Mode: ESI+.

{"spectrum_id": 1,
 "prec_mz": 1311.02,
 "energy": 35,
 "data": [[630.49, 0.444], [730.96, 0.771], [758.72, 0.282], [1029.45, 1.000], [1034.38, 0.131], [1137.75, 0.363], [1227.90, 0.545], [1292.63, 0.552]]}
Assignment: Reads as multiply charged ion. This ion alone may not settle the call. Confidence 0.90. The spectrum may be mixed. Eluted at 3062 s.

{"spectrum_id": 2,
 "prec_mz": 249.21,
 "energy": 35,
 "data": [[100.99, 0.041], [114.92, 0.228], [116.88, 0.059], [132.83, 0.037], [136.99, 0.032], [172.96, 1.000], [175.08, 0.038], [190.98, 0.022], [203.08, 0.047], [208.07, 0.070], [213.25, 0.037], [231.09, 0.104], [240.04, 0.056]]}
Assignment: Reads as inorganic or metal-containing ion. Confidence 0.80. Eluted at 1551 s.

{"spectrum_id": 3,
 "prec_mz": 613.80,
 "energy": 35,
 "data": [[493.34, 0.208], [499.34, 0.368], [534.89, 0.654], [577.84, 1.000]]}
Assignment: Reads as inorganic or metal-containing ion. Confidence 0.65. Eluted at 1470 s.

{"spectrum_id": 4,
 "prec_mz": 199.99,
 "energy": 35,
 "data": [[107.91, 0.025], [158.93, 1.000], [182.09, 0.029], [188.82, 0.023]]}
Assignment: Reads as inorganic or metal-containing ion. Confidence 0.65. Eluted at 1491 s.

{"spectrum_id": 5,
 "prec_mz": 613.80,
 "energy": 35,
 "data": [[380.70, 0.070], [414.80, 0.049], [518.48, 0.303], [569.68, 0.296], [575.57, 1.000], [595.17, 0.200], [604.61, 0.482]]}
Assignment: Reads as inorganic or metal-containing ion. Confidence 0.65. Eluted at 1751 s.

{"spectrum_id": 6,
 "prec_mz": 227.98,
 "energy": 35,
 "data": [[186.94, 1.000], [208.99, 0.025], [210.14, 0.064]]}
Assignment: Reads as inorganic or metal-containing ion. Confidence 0.65. Eluted at 1665 s.

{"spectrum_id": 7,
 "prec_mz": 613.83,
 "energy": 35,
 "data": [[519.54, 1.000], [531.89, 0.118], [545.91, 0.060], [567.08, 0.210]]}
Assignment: Reads as inorganic or metal-containing ion. Confidence 0.65. Eluted at 1739 s.

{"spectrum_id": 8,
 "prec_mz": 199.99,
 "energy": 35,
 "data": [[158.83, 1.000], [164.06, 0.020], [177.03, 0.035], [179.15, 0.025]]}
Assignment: Reads as inorganic or metal-containing ion. Confidence 0.65. Eluted at 4003 s.

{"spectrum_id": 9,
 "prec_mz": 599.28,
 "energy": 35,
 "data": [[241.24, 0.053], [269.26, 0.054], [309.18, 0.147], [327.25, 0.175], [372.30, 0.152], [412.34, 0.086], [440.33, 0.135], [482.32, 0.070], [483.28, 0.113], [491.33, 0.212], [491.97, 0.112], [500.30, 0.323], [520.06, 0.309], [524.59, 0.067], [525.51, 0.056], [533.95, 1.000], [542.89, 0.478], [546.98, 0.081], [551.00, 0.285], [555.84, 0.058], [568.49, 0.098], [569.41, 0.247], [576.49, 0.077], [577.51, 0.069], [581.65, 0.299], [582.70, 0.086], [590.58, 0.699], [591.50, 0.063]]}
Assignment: Reads as multiply charged ion. This ion alone may not settle the call. Confidence 0.90. Eluted at 2188 s.

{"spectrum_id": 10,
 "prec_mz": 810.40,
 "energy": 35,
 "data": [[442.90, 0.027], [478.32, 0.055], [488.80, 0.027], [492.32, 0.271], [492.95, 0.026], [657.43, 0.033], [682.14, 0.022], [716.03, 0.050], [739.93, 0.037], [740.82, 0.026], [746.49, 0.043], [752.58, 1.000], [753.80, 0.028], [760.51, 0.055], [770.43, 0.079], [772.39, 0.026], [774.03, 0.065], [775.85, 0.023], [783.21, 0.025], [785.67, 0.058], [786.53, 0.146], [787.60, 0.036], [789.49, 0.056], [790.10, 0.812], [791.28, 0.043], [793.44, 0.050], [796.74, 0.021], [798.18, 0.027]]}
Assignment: Reads as multiply charged ion. This ion alone may not settle the call. Confidence 0.90. The spectrum may be mixed. Eluted at 2513 s.

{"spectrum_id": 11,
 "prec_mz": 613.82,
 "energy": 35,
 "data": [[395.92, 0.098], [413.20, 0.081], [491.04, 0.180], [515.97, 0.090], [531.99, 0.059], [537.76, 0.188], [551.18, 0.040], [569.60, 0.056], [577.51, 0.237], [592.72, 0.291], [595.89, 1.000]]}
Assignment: Reads as inorganic or metal-containing ion. Confidence 0.65. Eluted at 3393 s.

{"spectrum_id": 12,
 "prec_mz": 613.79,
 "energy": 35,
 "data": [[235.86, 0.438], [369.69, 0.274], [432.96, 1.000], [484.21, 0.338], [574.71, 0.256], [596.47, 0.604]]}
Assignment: Reads as inorganic or metal-containing ion. Confidence 0.65. Eluted at 1530 s.

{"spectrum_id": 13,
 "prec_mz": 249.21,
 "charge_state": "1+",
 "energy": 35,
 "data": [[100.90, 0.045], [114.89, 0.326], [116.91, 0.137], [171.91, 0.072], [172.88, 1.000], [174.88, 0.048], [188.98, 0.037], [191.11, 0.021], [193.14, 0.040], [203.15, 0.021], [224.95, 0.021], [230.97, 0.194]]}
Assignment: Reads as inorganic or metal-containing ion. A better scan would help confirm this. Confidence 0.78. Eluted at 1554 s.

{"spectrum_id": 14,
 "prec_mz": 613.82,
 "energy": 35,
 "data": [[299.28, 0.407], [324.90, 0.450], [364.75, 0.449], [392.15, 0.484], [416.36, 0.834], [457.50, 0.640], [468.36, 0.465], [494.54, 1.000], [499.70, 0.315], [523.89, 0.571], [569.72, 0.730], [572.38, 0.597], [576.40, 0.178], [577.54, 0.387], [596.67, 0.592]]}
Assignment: Reads as inorganic or metal-containing ion. Confidence 0.65. Eluted at 3165 s.

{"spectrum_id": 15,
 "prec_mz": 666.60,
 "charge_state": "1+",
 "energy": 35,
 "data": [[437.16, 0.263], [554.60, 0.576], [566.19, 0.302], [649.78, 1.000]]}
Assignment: Reads as inorganic or metal-containing ion. Confidence 0.65. Eluted at 5757 s.

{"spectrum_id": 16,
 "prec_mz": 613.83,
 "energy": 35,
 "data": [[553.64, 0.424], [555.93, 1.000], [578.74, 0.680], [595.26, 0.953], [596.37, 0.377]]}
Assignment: Reads as inorganic or metal-containing ion. Confidence 0.65. Eluted at 4297 s.

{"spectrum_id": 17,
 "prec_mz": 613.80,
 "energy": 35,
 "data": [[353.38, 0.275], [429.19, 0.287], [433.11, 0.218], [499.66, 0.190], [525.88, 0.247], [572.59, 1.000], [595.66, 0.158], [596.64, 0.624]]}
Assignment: Reads as inorganic or metal-containing ion. Confidence 0.65. Eluted at 4906 s.

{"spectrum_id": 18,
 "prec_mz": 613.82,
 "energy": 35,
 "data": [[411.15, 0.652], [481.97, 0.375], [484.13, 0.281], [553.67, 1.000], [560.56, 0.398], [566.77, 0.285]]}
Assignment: Reads as inorganic or metal-containing ion. Confidence 0.65. Eluted at 1518 s.

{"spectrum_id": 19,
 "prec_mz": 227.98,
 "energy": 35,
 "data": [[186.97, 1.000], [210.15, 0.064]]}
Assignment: Reads as inorganic or metal-containing ion. Confidence 0.65. Eluted at 1974 s.

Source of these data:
Listed for the study as a whole: food metagenome, blank sample
Instrument: LTQ-FT (Thermo Fisher Scientific)
Sample: food: Liquid milk; organism: food metagenome
Study: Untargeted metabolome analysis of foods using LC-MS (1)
